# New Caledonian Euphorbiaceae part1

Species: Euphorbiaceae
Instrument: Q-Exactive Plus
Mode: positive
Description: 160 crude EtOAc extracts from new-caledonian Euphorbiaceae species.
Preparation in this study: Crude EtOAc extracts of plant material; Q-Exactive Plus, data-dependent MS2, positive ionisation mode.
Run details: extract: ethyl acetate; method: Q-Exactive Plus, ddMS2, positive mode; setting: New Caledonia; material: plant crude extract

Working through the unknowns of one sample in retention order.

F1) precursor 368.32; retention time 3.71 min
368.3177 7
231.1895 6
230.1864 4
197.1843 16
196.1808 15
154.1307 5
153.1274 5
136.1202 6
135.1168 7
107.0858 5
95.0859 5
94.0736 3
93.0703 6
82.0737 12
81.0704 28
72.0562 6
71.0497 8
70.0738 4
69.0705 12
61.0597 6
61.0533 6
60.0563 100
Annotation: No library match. Formula: undetermined. Fragments with one fitting formula: 107.0858 C8H11+, 93.0703 C7H9+, 81.0704 C6H9+, 71.0497 C4H7O+, 69.0705 C5H9+.

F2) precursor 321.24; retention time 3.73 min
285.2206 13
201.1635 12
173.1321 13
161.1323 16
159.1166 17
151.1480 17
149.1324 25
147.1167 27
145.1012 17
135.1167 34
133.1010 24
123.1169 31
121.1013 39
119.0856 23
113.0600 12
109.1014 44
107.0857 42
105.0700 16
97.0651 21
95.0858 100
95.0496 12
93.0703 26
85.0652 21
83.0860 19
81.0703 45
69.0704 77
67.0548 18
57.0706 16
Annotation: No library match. Formula: undetermined. Fragments with one fitting formula: 151.1480 C11H19+, 119.0856 C9H11+, 113.0600 C6H9O2+, 109.1014 C8H13+, 107.0857 C8H11+, 105.0700 C8H9+, 97.0651 C6H9O+, 95.0858 C7H11+, 95.0496 C6H7O+, 93.0703 C7H9+, 85.0652 C5H9O+, 83.0860 C6H11+, 81.0703 C6H9+, 69.0704 C5H9+, 67.0548 C5H7+, 57.0706 C4H9+.

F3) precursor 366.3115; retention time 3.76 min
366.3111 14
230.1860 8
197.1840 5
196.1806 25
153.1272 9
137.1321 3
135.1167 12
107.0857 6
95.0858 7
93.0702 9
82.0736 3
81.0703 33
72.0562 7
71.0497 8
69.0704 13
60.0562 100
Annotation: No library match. Formula: undetermined. Fragments with one fitting formula: 107.0857 C8H11+, 95.0858 C7H11+, 93.0702 C7H9+, 81.0703 C6H9+, 71.0497 C4H7O+, 69.0704 C5H9+.

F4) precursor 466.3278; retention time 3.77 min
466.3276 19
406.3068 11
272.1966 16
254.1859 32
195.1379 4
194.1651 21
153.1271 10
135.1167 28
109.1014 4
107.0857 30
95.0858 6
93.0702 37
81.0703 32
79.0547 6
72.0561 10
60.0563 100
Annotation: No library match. Formula: undetermined. Fragments with one fitting formula: 107.0857 C8H11+, 95.0858 C7H11+, 93.0702 C7H9+, 81.0703 C6H9+, 79.0547 C6H7+.

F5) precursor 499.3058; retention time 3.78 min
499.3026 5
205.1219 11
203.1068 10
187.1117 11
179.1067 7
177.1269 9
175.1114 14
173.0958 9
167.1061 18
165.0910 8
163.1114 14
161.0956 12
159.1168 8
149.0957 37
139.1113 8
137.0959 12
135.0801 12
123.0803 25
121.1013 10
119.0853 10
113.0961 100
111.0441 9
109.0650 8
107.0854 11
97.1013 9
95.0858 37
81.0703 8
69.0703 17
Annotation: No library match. Formula: undetermined. Fragments with one fitting formula: 159.1168 C12H15+, 119.0853 C9H11+, 109.0650 C7H9O+, 107.0854 C8H11+, 97.1013 C7H13+, 95.0858 C7H11+, 81.0703 C6H9+, 69.0703 C5H9+.

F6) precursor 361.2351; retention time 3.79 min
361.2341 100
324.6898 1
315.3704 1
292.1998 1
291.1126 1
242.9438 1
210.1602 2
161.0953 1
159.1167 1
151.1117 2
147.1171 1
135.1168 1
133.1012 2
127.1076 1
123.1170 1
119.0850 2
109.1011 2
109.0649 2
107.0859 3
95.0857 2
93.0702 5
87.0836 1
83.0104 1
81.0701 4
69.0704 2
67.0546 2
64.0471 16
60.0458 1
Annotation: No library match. Formula: undetermined. Fragments with one fitting formula: 159.1167 C12H15+, 147.1171 C11H15+, 119.0850 C9H11+, 109.1011 C8H13+, 109.0649 C7H9O+, 107.0859 C8H11+, 95.0857 C7H11+, 93.0702 C7H9+, 81.0701 C6H9+, 69.0704 C5H9+, 67.0546 C5H7+.

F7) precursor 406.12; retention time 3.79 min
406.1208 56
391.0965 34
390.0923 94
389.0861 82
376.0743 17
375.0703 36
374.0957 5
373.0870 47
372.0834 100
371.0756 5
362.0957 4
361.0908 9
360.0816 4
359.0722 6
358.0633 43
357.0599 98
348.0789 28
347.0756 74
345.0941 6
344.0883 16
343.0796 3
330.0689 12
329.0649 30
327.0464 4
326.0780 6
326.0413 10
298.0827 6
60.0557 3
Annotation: Best ion formula, uncertain: C20H21O9+. The selected precursor is its M+1 isotope peak. (p = 0.67)

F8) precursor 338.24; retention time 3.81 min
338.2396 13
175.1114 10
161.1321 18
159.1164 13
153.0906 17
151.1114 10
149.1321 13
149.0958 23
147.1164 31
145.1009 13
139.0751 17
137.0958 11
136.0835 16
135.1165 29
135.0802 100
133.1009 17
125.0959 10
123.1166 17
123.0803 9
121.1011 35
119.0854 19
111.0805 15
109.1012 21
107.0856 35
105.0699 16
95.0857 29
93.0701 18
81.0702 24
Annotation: Best ion formula, uncertain: C20H33O4+. The selected precursor is its M+1 isotope peak. (p = 0.78)
